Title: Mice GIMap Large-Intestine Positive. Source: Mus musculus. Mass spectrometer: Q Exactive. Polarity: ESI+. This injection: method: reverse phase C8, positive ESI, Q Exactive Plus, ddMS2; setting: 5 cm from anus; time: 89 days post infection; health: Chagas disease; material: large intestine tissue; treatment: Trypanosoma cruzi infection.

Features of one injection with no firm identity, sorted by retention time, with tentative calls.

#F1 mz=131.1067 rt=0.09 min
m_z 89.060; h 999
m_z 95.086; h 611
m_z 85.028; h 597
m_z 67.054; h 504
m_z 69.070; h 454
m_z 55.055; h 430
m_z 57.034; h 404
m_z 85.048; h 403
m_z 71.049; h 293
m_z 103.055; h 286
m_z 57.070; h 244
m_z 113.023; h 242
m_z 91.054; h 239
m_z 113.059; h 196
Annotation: Losses from the precursor: 2 H2O to 95.086, C3H6 to 89.060. Small ions: 89.060 C4H9O2+, 71.049 C4H7O+, 69.070 C5H9+, 57.070 C4H9+, 57.034 C3H5O+, 55.055 C4H7+. Often a marker: 89.060 (polyethylene glycol unit); isomers are possible.

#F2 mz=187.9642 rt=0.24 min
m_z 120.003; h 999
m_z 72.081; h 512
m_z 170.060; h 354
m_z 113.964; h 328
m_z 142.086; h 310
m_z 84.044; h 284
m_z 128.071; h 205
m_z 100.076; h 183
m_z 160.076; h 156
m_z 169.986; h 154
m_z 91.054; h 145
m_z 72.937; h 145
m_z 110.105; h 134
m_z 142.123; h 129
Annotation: Losses from the precursor: C2H2O3 to 113.964.

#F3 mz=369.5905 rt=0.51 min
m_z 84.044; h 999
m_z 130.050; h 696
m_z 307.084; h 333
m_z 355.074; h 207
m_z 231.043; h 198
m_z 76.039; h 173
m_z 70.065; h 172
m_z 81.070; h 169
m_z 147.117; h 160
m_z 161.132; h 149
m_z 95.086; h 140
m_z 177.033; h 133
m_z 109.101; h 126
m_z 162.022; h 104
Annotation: Small ions: 161.132 C12H17+, 147.117 C11H15+, 130.050 C5H8NO3+, 109.101 C8H13+, 95.086 C7H11+, 84.044 C4H6NO+, 81.070 C6H9+, 76.039 C2H6NO2+, 70.065 C4H8N+. Often a marker: 84.044 (glutamate or glutamine fragment), 70.065 (proline immonium); isomers are possible.
